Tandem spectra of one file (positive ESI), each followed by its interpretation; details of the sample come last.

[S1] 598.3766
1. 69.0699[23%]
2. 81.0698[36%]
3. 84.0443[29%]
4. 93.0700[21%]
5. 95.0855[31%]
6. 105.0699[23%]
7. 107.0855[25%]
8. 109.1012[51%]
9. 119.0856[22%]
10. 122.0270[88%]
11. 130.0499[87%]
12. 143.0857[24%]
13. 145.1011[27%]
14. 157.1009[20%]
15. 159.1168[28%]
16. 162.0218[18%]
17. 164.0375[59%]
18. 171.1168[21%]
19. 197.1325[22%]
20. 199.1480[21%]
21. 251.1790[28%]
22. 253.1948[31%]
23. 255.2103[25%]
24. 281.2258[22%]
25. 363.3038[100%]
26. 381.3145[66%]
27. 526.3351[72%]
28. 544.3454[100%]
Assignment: Mass differences fit 3 H2O to 544.3454. Ion formula probably C32H56NO7S+. tR 6.4 min.

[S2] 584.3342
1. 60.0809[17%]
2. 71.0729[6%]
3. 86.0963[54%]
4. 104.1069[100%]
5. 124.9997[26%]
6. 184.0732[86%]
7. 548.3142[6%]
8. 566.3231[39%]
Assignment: Mass differences fit H2O to 566.3231. A weak lead: LPC 22:6;O, C30H50NO8P, [M+H]+. tR 6.4 min.

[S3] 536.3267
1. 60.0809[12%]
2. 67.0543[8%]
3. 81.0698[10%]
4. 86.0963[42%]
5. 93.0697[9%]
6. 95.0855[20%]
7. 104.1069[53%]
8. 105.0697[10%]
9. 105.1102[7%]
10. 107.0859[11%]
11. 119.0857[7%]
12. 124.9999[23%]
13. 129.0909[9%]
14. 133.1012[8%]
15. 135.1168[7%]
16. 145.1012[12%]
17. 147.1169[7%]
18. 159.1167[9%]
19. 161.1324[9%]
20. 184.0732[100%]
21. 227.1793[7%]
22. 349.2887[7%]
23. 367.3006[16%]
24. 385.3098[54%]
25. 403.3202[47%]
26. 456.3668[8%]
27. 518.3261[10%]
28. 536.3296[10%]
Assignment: Low-mass fragments fit 104.1069 C5H14NO+, 95.0855 C7H11+, 86.0963 C5H12N+. Possible markers: 104.1069 (choline). Ranked ion formulas (unconfirmed): C26H52NO6P2+ (96% of fragment height). tR 6.4 min.

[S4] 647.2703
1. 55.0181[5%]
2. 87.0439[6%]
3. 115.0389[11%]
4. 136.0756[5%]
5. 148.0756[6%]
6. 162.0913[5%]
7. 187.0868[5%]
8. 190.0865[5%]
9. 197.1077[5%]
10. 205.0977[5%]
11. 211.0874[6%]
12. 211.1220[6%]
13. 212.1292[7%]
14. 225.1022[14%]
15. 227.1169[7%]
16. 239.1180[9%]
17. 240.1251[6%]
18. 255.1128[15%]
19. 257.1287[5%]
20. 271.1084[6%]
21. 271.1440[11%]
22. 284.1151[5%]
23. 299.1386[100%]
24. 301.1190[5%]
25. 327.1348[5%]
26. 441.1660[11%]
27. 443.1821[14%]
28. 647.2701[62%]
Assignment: Low-mass fragments fit 115.0389 C5H7O3+, 87.0439 C4H7O2+. tR 6.4 min.

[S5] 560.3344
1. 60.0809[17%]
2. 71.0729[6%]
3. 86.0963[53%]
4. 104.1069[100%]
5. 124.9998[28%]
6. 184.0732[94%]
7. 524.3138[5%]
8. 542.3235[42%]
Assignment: Mass differences fit H2O to 542.3235. C28H51NO8P+; most likely C28H50NO8P as [M+H]+. No structure assigned. tR 6.4 min.

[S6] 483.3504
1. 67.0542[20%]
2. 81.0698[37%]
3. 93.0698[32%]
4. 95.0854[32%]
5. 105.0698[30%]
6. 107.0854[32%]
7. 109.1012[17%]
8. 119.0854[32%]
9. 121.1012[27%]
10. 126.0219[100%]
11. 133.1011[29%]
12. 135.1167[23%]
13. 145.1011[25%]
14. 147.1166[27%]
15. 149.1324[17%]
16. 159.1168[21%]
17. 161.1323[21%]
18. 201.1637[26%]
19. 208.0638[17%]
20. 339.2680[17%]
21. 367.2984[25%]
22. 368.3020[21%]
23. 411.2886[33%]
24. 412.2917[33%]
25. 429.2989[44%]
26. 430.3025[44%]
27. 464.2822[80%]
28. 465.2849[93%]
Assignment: C27H48NO6+; most likely C27H44O6 as [M+NH4]+. No structure assigned. The selected precursor is its M+1 isotope peak. tR 6.4 min.

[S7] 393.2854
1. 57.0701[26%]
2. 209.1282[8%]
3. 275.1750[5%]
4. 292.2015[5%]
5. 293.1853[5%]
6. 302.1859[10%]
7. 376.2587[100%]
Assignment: Mass differences fit NH3 to 376.2587. [M+NH4]+ of C21H33N3O3; best candidate, uncertain: CC(C)(C)C(=O)Nc1cc(NC(=O)C(C)(C)C)cc(NC(=O)C(C)(C)C)c1. Class: Benzene and substituted derivatives. tR 6.4 min.
Ranked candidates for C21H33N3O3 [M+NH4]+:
  CC(C)(C)C(=O)Nc1cc(NC(=O)C(C)(C)C)cc(NC(=O)C(C)(C)C)c1, p=0.60
  something else, p=0.40

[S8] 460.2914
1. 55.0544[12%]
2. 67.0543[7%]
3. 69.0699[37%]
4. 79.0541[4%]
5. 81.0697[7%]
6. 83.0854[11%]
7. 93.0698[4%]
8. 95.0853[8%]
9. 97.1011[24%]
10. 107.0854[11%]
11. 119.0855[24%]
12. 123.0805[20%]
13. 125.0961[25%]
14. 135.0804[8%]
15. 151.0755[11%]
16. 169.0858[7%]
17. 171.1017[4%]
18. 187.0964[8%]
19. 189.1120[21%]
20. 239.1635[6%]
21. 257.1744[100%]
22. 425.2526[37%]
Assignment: C23H42NO8+; most likely C23H38O8 as [M+NH4]+. No structure assigned. This scan alone may not settle the call. tR 6.4 min.

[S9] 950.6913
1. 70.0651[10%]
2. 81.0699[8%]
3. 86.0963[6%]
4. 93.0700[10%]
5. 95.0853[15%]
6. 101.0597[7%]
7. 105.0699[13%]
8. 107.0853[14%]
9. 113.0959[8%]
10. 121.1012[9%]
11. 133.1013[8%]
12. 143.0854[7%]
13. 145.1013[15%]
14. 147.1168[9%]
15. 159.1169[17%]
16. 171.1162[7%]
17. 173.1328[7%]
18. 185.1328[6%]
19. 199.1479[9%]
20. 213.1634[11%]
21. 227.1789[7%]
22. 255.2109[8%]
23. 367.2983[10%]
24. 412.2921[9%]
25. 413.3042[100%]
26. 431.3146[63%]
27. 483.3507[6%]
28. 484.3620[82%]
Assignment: Likely CC(CCCC(CO)C(=O)O)C1CCC2C3C(O)CC4CC(O)CCC4(C)C3CC(O)C12C or a close isomer (C27H46O6, [2M+NH4]+). Another ion of the same compound would help confirm this. tR 6.4 min.

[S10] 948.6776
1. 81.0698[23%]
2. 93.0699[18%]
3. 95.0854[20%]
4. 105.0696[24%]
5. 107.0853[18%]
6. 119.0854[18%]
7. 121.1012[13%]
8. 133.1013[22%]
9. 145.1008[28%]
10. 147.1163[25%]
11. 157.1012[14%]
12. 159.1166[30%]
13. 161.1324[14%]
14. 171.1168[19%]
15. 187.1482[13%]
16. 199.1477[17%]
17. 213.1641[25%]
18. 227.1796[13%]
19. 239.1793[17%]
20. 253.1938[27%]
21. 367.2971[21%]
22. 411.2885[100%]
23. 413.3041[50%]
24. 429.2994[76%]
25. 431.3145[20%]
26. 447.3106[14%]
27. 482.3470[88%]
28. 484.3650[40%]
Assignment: Low-mass fragments fit 159.1166 C12H15+, 147.1163 C11H15+, 145.1008 C11H13+. tR 6.5 min.

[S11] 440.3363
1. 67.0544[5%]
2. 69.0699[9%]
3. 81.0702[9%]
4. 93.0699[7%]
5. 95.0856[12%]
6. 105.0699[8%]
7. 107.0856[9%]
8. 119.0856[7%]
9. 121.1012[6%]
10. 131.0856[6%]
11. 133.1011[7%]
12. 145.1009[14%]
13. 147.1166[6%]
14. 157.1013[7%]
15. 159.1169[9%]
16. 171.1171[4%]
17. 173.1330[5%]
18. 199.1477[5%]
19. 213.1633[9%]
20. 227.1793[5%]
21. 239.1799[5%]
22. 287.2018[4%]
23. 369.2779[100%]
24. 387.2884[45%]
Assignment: Likely Cholic Acid, Methyl Ester, COC(=O)CCC(C)C1CCC2C3C(O)CC4CC(O)CCC4(C)C3CC(O)C12C or a close isomer (C25H42O5, [M+NH4]+). Class: Steroids and steroid derivatives. tR 6.5 min.
Ranked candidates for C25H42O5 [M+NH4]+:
  Cholic Acid, Methyl Ester, COC(=O)CCC(C)C1CCC2C3C(O)CC4CC(O)CCC4(C)C3CC(O)C12C, p=0.27
  CC(CC(C)C1CCC2C3C(O)CC4CC(O)CCC4(C)C3CC(O)C12C)C(=O)O, p=0.06
  COC(=O)CCC(C)C1CC(O)C2C3C(O)CC4CC(O)CCC4(C)C3CCC12C, p=0.03
  something else, p=0.64

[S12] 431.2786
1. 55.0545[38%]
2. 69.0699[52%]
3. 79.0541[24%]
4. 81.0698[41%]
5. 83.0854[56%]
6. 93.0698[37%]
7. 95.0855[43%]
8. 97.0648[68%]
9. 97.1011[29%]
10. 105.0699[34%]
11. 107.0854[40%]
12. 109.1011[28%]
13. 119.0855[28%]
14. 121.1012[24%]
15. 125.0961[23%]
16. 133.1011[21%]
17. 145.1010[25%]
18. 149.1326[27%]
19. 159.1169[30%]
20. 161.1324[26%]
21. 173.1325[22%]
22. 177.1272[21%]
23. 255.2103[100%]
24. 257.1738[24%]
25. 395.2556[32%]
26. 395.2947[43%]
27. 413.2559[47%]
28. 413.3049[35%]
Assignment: C26H39O5+; most likely C26H38O5 as [M+H]+. No structure assigned. Class: Steroids and steroid derivatives. tR 6.5 min.

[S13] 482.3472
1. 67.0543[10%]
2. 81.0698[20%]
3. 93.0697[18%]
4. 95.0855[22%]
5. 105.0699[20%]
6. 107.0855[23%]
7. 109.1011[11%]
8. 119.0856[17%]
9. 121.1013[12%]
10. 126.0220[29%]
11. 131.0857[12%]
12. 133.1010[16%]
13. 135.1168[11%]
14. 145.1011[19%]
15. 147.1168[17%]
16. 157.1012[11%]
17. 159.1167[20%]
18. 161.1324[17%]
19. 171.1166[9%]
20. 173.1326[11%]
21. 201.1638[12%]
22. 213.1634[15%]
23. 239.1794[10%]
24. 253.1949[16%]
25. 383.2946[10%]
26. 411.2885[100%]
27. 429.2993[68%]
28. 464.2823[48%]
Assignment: C27H48NO6+; most likely C27H44O6 as [M+NH4]+. No structure assigned. Class: Steroids and steroid derivatives. tR 6.5 min.

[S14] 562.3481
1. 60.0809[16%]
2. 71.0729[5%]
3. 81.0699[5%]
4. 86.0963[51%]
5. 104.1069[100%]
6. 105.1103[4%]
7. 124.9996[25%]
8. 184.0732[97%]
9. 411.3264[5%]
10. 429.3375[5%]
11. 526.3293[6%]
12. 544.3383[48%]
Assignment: Mass differences fit H2O to 544.3383. Probably PC 20:2, C28H52NO8P, as [M+H]+. tR 6.5 min.

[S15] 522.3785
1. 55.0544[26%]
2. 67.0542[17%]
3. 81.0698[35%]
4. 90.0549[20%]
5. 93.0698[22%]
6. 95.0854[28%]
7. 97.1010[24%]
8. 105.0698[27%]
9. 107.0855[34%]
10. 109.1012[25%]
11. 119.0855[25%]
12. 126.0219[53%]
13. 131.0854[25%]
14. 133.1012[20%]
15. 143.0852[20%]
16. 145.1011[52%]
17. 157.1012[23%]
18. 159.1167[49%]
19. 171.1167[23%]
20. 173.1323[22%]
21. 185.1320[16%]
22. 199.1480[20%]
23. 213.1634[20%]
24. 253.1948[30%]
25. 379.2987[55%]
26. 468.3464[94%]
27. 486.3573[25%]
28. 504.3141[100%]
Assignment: Mass differences fit 2 H2O to 486.3573, 3 H2O to 468.3464. C30H52NO6+; most likely C30H51NO6 as [M+H]+. No structure assigned. Class: Steroids and steroid derivatives. tR 6.6 min.

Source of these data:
Organism or sample type: Mus musculus
Instrument: Q Exactive
Extract: 70% methanol
Material: blood serum
Title: BAAT knockout mouse metabolome
Accession: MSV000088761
